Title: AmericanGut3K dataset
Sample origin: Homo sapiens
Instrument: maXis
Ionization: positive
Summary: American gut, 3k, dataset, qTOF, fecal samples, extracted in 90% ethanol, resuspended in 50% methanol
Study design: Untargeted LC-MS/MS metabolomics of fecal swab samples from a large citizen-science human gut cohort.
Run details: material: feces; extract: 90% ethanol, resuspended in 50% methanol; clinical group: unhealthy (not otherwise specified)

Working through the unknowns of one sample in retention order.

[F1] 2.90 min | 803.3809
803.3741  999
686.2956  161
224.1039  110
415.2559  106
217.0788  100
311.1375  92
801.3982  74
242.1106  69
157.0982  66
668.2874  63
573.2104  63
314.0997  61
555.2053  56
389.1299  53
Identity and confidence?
Best ion formula, uncertain: C32H60N8NaO10S2+. This ion alone may not settle the call. (p = 0.73).
Peak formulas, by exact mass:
- 686.2956 C27H49N7NaO8S2+
- 803.3741 C32H60N8NaO10S2+ (precursor)

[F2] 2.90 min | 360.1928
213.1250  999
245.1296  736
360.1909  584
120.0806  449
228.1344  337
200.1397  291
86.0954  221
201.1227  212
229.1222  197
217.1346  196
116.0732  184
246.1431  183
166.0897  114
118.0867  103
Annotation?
[M+H]+ of C19H25N3O4; probably Phe-Pro-Pro, NC(Cc1ccccc1)C(=O)N1CCCC1C(=O)N1CCCC1C(=O)O or a near isomer. (p = 0.72).
Peak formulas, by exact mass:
- 118.0867 C5H12NO2+
- 120.0806 C8H10N+
- 200.1397 C9H18N3O2+
- 201.1227 C9H17N2O3+
- 213.1250 C10H17N2O3+
- 217.1346 C13H17N2O+
- 228.1344 C10H18N3O3+
- 229.1222 C15H17O2+
- 245.1296 C14H17N2O2+
- 360.1909 C19H26N3O4+ (precursor)
Structure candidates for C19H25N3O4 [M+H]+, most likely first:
- Phe-Pro-Pro, NC(Cc1ccccc1)C(=O)N1CCCC1C(=O)N1CCCC1C(=O)O (0.72)
- none of these (0.28)

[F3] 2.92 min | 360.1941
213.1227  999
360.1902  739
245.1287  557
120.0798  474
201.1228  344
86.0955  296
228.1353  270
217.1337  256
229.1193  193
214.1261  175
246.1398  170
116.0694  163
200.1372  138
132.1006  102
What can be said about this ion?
[M+H]+ of C19H25N3O4; probably Phe-Pro-Pro, NC(Cc1ccccc1)C(=O)N1CCCC1C(=O)N1CCCC1C(=O)O or a near isomer. (p = 0.73).
Peak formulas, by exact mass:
- 86.0955 C5H12N+
- 201.1228 C9H17N2O3+
- 213.1227 C10H17N2O3+
- 217.1337 C13H17N2O+
- 228.1353 C10H18N3O3+
- 229.1193 C10H17N2O4+
- 245.1287 C14H17N2O2+
- 360.1902 C19H26N3O4+ (precursor)
Structure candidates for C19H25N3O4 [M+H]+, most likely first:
- Phe-Pro-Pro, NC(Cc1ccccc1)C(=O)N1CCCC1C(=O)N1CCCC1C(=O)O (0.73)
- none of these (0.27)

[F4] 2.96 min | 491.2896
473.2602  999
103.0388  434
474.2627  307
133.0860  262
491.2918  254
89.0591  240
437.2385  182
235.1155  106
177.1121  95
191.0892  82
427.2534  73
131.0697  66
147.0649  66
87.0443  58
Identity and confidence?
Best ion formula, uncertain: C28H44O5P+. The call may need more than this one scan.

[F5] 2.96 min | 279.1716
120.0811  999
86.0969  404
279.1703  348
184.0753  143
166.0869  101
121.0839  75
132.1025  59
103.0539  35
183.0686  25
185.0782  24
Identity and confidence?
[M+H]+ of C15H22N2O3; a weak lead is H-Phe-Leu-OH, CC(C)CC(NC(=O)C(N)Cc1ccccc1)C(=O)O or something close to it. (p = 0.54).
Peak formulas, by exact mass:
- 86.0969 C5H12N+
- 120.0811 C8H10N+
- 132.1025 C6H14NO2+
- 166.0869 C9H12NO2+
- 184.0753 C12H10NO+ (loss of C3H13NO2)
- 279.1703 C15H23N2O3+ (precursor)

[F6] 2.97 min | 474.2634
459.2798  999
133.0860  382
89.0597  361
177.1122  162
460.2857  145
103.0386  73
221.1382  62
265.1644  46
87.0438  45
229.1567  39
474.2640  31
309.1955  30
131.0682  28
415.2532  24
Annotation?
Small ions: 103.0386 C4H7O3+, 89.0597 C4H9O2+. Commonly read as 89.0597 (polyethylene glycol unit), though other structures fit.

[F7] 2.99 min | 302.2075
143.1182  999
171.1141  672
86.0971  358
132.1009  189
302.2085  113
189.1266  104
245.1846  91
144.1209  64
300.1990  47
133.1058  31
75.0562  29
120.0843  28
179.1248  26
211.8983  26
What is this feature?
C14H28N3O4+; most likely C14H27N3O4 as [M+H]+. No structure assigned. A better scan would help confirm this. (p = 0.93).
Peak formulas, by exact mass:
- 86.0971 C5H12N+
- 143.1182 C7H15N2O+
- 245.1846 C12H25N2O3+ (loss of C2H3NO)
- 302.2085 C14H28N3O4+ (precursor)

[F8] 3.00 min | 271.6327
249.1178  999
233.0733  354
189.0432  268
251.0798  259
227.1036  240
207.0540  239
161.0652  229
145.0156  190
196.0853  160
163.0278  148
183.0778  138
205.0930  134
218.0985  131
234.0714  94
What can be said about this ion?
Unassigned.

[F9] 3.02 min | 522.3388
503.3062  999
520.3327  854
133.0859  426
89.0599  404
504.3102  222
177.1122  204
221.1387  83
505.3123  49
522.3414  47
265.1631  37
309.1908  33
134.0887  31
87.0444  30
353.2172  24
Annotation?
[M+NH4]+ of C22H46O12; best candidate, uncertain: undecaethylene glycol, OCCOCCOCCOCCOCCOCCOCCOCCOCCOCCOCCO. The selected precursor is its M+2 isotope peak. (p = 0.67)

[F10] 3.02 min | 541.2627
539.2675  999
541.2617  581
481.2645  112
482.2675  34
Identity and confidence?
Best ion formula, uncertain: C22H46KO12+. A better scan would help confirm this. Much of the strong signal is not assigned to this ion.

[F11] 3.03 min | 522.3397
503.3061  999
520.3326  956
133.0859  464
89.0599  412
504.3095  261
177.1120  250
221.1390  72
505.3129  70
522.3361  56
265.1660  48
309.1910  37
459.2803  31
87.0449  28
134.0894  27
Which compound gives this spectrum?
[M+NH4]+ of C22H46O12; best candidate, uncertain: undecaethylene glycol, OCCOCCOCCOCCOCCOCCOCCOCCOCCOCCOCCO. The selected precursor is its M+2 isotope peak. (p = 0.68)

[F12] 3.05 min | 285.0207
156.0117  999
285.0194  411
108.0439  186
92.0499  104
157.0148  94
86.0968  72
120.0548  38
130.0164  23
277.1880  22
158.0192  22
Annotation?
[M+H]+ of C10H9ClN4O2S; best candidate, uncertain: Sulfachloropyridazine, Nc1ccc(S(=O)(=O)Nc2ccc(Cl)nn2)cc1. A better scan would help confirm this. (p = 0.58).
Peak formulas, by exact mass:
- 92.0499 C6H6N+
- 108.0439 C6H6NO+
- 156.0117 C6H6NO2S+
- 285.0194 C10H10ClN4O2S+ (precursor)
Structure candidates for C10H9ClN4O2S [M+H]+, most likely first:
- Sulfachloropyridazine, Nc1ccc(S(=O)(=O)Nc2ccc(Cl)nn2)cc1 (0.58)
- Sulfaclozine, Nc1ccc(S(=O)(=O)Nc2cncc(Cl)n2)cc1 (0.23)
- none of these (0.19)

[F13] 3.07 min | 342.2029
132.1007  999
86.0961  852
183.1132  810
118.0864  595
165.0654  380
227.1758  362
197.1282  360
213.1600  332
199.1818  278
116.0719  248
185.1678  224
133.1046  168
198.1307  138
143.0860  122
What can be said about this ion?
The ion is C16H28N3O5+. (p = 0.91).
Peak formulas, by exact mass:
- 86.0961 C5H12N+
- 118.0864 C5H12NO2+
- 143.0860 C11H11+
- 165.0654 C8H9N2O2+
- 183.1132 C9H15N2O2+
- 197.1282 C10H17N2O2+
- 199.1818 C11H23N2O+
- 213.1600 C11H21N2O2+
- 227.1758 C12H23N2O2+

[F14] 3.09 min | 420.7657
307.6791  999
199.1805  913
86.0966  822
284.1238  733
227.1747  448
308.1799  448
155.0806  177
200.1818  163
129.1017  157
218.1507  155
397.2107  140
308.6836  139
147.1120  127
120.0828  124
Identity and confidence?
Small ions: 147.1120 C6H15N2O2+, 86.0966 C5H12N+.

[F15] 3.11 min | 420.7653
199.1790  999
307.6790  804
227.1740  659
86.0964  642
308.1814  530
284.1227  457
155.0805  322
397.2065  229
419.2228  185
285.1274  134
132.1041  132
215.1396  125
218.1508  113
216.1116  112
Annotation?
Small ions: 86.0964 C5H12N+. Commonly read as 86.0964 (leucine or isoleucine immonium), though other structures fit.

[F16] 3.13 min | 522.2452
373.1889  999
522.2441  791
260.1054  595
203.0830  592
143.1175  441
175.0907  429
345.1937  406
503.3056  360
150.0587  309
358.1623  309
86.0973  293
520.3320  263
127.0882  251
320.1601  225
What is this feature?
Small ions: 86.0973 C5H12N+. Commonly read as 86.0973 (leucine or isoleucine immonium), though other structures fit.

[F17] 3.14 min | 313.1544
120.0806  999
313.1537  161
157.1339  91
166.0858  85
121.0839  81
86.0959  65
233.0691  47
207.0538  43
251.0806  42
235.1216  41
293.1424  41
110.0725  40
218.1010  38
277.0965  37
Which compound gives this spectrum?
[M+H]+ of C18H20N2O3; probably Phe-Phe, NC(Cc1ccccc1)C(=O)NC(Cc1ccccc1)C(=O)O or a near isomer. (p = 0.90).
Peak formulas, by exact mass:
- 86.0959 C5H12N+
- 120.0806 C8H10N+
- 166.0858 C9H12NO2+
- 251.0806 C15H11N2O2+ (loss of C3H10O)
- 313.1537 C18H21N2O3+ (precursor)
Structure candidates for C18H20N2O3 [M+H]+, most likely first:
- Phe-Phe, NC(Cc1ccccc1)C(=O)NC(Cc1ccccc1)C(=O)O (0.90)
- none of these (0.10)

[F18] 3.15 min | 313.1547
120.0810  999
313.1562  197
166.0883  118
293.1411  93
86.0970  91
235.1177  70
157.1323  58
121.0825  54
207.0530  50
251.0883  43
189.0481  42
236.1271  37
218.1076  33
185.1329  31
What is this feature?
Phe-Phe, NC(Cc1ccccc1)C(=O)NC(Cc1ccccc1)C(=O)O or a close isomer (C18H20N2O3, [M+H]+). A better scan would help confirm this. (p = 0.93).
Peak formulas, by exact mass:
- 86.0970 C5H12N+
- 120.0810 C8H10N+
- 313.1562 C18H21N2O3+ (precursor)
Structure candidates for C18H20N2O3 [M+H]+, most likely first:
- Phe-Phe, NC(Cc1ccccc1)C(=O)NC(Cc1ccccc1)C(=O)O (0.93)
- none of these (0.07)

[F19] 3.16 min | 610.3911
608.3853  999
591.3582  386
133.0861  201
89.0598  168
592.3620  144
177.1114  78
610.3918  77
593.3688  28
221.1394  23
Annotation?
[M+NH4]+ of C26H54O14, probably HO-PEG13-OH, OCCOCCOCCOCCOCCOCCOCCOCCOCCOCCOCCOCCOCCO. The selected precursor is its M+2 isotope peak. (p = 0.82)

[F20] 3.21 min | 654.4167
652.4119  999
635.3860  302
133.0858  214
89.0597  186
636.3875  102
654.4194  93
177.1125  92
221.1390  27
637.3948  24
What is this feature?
[M+NH4]+ of C28H58O15; best candidate, uncertain: HO-PEG14-OH, OCCOCCOCCOCCOCCOCCOCCOCCOCCOCCOCCOCCOCCOCCO. The selected precursor is its M+2 isotope peak. (p = 0.69)

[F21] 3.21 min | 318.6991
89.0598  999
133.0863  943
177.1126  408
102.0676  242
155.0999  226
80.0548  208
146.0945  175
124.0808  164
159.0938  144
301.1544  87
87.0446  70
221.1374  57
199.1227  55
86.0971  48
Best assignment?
Small ions: 89.0598 C4H9O2+, 87.0446 C4H7O2+. Commonly read as 89.0598 (polyethylene glycol unit), though other structures fit.

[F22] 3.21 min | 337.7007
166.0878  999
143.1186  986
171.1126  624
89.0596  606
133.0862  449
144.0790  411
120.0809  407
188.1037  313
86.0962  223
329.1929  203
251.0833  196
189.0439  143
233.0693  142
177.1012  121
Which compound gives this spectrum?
Small ions: 120.0809 C8H10N+, 89.0596 C4H9O2+, 86.0962 C5H12N+. Commonly read as 120.0809 (phenylalanine immonium), 89.0596 (polyethylene glycol unit), 86.0962 (leucine or isoleucine immonium), though other structures fit.

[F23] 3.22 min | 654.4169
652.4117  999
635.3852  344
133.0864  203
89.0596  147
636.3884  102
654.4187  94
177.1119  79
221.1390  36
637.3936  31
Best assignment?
[M+NH4]+ of C28H58O15; best candidate, uncertain: HO-PEG14-OH, OCCOCCOCCOCCOCCOCCOCCOCCOCCOCCOCCOCCOCCOCCO. The selected precursor is its M+2 isotope peak. (p = 0.67)

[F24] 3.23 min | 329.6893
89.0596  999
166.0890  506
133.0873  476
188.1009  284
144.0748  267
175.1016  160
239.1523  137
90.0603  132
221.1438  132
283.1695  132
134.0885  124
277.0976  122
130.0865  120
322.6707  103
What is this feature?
Small ions: 89.0596 C4H9O2+. Commonly read as 89.0596 (polyethylene glycol unit), though other structures fit.

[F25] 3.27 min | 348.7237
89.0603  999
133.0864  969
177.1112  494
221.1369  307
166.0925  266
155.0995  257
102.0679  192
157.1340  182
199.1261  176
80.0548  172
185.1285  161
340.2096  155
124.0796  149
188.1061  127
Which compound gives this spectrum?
Small ions: 133.0864 C6H13O3+, 89.0603 C4H9O2+. Commonly read as 133.0864 (polyethylene glycol unit), 89.0603 (polyethylene glycol unit), though other structures fit.

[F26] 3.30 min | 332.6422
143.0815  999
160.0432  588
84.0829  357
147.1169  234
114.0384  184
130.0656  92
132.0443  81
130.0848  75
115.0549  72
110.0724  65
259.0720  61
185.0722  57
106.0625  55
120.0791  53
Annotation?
Small ions: 130.0656 C9H8N+, 115.0549 C9H7+.

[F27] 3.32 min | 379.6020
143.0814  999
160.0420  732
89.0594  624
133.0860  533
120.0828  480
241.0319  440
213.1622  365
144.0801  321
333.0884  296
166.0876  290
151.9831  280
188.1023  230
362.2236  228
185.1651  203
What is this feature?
Small ions: 143.0814 C6H11N2O2+, 89.0594 C4H9O2+. Commonly read as 89.0594 (polyethylene glycol unit), though other structures fit.

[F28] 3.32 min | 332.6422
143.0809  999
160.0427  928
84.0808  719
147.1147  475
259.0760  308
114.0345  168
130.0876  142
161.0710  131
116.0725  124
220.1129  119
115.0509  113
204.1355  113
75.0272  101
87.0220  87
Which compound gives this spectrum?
Small ions: 84.0808 C5H10N+. Commonly read as 84.0808 (lysine or pipecolate immonium), though other structures fit.

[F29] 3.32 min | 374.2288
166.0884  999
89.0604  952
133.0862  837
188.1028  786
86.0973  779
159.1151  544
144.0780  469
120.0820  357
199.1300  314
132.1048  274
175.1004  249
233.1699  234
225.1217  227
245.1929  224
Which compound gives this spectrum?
Best ion formula, uncertain: C17H32N3O6+. This ion alone may not settle the call. (p = 0.76).
Peak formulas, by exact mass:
- 86.0973 C5H12N+
- 89.0604 C4H9O2+
- 133.0862 C6H13O3+
- 175.1004 C11H13NO+•
- 188.1028 C7H14N3O3+
